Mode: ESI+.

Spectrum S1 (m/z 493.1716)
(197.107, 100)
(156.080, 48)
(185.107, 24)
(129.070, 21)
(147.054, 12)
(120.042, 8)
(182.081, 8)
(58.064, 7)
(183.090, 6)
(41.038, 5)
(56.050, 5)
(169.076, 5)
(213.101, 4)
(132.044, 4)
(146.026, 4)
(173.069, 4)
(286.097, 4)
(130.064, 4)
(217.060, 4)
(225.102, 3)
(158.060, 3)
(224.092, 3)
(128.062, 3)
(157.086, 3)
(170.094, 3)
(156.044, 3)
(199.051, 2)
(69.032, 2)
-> Likely formula C25H24N4O7 ([M+H]+, ion C25H25N4O7+). (p = 0.90). It comes off at 5.3 min.

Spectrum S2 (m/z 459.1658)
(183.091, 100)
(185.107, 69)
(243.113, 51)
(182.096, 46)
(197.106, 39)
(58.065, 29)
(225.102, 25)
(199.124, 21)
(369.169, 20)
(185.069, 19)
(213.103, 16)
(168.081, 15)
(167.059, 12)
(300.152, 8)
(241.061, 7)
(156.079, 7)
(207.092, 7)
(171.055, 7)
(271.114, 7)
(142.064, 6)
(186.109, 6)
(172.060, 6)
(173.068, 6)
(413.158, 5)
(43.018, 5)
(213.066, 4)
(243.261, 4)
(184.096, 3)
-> Main product ions: 243.113 C14H15N2O2+, 197.106 C13H13N2+, 185.107 C12H13N2+, 183.091 C12H11N2+, 182.096 C13H12N+, 58.065 C3H8N+. Likely formula C25H22N4O5 ([M+H]+, ion C25H23N4O5+). (p = 0.72). It comes off at 6.6 min.
Possible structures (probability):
- CC(=O)c1nc2ccccc2c(=O)n1C1CC2(OC1=O)c1ccccc1N1C(=O)C(C)(C)NC12 as [M+H]+, p=0.14
- CC(=O)N1C2N(C(=O)C1(C)C)c1ccccc1C21CC(n2cnc3ccccc3c2=O)C(=O)O1 as [M+H]+ (in silico), p=0.05
- CC(=O)c1nc2ccccc2c(=O)n1C(CC1(O)c2ccccc2N2C(=O)C(C)(C)NC21)C(=O)O as [M+H-H2O]+, p=0.04
- not listed, p=0.77

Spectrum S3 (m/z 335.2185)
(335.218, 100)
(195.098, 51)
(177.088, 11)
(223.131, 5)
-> Assigned ions: 223.131 C11H20NaO3+, 195.098 C9H16NaO3+, 177.088 C9H14NaO2+. Likely formula C18H32O4 ([M+Na]+, ion C18H32NaO4+). (p = 0.77). It comes off at 8.9 min.

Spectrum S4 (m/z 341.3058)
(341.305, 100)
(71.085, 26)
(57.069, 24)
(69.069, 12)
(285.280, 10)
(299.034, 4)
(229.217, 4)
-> Fragments: 71.085 C5H11+, 57.069 C4H9+. Best ion formula, uncertain: C21H41O3+. (p = 0.71). It comes off at 9.3 min.

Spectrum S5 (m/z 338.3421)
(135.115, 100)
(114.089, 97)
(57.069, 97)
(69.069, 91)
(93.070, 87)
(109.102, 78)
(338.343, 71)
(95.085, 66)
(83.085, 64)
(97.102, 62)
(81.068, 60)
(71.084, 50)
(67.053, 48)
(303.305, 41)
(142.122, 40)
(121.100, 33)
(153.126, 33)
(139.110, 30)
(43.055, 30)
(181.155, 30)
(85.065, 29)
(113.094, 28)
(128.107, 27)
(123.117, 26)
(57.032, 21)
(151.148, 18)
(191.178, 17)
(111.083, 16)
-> Fragments: 93.070 C7H9+, 69.069 C5H9+, 57.069 C4H9+. Ion formula C22H44NO+; adduct and structure open. (p = 0.99). It comes off at 9.8 min.

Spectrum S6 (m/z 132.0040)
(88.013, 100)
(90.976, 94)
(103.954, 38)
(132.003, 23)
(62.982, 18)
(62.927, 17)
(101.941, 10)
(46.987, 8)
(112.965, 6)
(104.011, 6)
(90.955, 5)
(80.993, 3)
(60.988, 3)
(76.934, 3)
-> Reads as inorganic or metal-containing ion. This scan alone may not settle the call. (p = 0.75). It comes off at 13.6 min.

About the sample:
Source: Penicillium atrosanguineum
MS platform: 6545 Q-TOF LC/MS
Preparation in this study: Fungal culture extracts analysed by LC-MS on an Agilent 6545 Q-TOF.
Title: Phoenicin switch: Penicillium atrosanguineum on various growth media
